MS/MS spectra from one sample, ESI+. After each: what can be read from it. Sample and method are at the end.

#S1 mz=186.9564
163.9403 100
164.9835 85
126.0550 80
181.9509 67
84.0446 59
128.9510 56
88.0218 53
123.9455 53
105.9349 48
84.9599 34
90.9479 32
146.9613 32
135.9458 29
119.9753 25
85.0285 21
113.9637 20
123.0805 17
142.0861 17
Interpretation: Reads as inorganic or metal-containing ion. (p = 0.80). tR 0.6 min.

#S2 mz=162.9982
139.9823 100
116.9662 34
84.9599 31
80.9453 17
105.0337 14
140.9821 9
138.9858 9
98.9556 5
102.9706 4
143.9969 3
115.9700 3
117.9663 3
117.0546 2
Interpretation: Reads as inorganic or metal-containing ion. (p = 0.80). tR 0.5 min.

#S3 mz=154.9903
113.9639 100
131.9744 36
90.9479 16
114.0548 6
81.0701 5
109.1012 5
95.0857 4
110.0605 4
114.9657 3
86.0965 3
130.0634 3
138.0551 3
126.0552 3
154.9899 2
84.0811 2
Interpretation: Reads as inorganic or metal-containing ion. (p = 0.80). tR 0.6 min.

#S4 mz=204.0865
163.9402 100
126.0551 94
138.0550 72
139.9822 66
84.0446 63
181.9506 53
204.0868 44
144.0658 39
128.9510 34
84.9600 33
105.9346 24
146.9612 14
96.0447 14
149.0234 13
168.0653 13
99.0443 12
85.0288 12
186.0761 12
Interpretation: Composition C8H14NO5+; not identified further. tR 0.6 min.

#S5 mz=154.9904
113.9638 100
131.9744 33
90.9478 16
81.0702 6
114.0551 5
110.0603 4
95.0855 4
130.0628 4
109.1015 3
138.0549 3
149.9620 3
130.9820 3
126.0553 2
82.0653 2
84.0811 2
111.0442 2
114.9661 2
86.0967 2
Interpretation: Reads as inorganic or metal-containing ion. (p = 0.80). tR 0.5 min.

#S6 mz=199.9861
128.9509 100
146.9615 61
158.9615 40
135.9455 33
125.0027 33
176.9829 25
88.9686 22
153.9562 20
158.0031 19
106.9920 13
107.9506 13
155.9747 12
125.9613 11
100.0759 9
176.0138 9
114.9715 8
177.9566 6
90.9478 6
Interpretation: Reads as inorganic or metal-containing ion. (p = 0.80). tR 0.5 min.

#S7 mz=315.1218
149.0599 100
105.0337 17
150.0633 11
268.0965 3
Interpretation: [M+H]+ of C18H18O5, probably Diethylene glycol dibenzoate, O=C(OCCOCCOC(=O)c1ccccc1)c1ccccc1. (p = 0.84). tR 0.6 min.
Peak formulas, by exact mass: 149.0599 = C9H9O2+ (piece *CCOC(=O)c1ccccc1); 105.0337 = C7H5O+ benzoyl
Structure candidates for C18H18O5 [M+H]+, most likely first: Diethylene glycol dibenzoate, O=C(OCCOCCOC(=O)c1ccccc1)c1ccccc1 0.84; something else 0.16

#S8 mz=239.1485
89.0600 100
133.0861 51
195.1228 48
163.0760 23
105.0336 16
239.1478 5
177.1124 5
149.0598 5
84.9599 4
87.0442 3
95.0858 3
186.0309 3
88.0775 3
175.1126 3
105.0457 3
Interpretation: [M+H]+ of C10H22O6, probably pentaethylene glycol, OCCOCCOCCOCCOCCO. Class: Organooxygen compounds. (p = 0.76). tR 0.5 min.
Peak formulas, by exact mass: 239.1478 = precursor; 195.1228 = C8H19O5+ (loss of C2H4O); 177.1124 = C8H17O4+ (piece *CCOCCOCCOCCO); 133.0861 = C6H13O3+ (piece *CCOCCOCCO); 105.0336 = C7H5O+; 89.0600 = C4H9O2+ (piece *CCOCCO)
Structure candidates for C10H22O6 [M+H]+, most likely first: pentaethylene glycol, OCCOCCOCCOCCOCCO 0.76; something else 0.24

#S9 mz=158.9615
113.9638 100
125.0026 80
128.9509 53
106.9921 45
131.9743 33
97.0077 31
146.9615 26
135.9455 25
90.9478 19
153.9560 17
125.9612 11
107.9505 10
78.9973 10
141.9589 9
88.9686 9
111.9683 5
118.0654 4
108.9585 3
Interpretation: Reads as inorganic or metal-containing ion. (p = 0.80). tR 0.5 min.

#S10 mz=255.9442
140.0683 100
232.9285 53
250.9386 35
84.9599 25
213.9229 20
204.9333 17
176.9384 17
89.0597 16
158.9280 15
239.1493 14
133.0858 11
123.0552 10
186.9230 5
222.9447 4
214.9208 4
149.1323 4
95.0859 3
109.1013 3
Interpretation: Reads as inorganic or metal-containing ion. (p = 0.80). tR 0.5 min.

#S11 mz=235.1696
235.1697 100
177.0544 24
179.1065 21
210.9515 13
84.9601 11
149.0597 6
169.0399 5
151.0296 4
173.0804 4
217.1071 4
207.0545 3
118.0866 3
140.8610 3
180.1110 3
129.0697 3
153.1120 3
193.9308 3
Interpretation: Composition C15H23O2+; not identified further. A better scan would help confirm this. tR 0.6 min.

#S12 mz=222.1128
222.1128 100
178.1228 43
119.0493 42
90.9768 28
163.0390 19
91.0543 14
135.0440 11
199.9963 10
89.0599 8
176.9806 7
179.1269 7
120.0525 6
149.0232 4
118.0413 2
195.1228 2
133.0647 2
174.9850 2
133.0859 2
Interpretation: Tentative composition C12H16NO3+. (p = 0.64). tR 0.5 min.
Peak formulas, by exact mass: 222.1128 = precursor; 178.1228 = C11H16NO+ (loss of CO2); 163.0390 = C9H7O3+ (loss of C3H9N); 149.0232 = C8H5O3+ (loss of C4H11N); 135.0440 = C8H7O2+ (loss of C4H9NO); 133.0647 = C9H9O+ (loss of C3H7NO2); 119.0493 = C8H7O+; 91.0543 = C7H7+

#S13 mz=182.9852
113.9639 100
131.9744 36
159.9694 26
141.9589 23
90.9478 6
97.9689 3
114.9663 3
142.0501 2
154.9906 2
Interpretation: Reads as inorganic or metal-containing ion. (p = 0.80). tR 0.5 min.

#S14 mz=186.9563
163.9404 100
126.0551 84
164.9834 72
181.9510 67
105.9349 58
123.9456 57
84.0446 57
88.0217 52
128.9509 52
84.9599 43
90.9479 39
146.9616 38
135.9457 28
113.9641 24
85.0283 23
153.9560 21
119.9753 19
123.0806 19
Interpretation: Reads as inorganic or metal-containing ion. (p = 0.80). tR 0.5 min.

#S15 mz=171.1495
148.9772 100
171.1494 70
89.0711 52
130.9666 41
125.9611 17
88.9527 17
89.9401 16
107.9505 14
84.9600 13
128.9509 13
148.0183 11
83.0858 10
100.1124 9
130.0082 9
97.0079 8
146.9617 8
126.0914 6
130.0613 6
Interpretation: C9H19N2O+; most likely C9H18N2O as [M+H]+. No structure assigned. Much of the strong signal is not assigned to this ion. tR 0.6 min.

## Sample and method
Acquired on: Q Exactive
Sample metadata: run type: blank; method: C18 UHPLC, Q Exactive, positive mode
Dataset: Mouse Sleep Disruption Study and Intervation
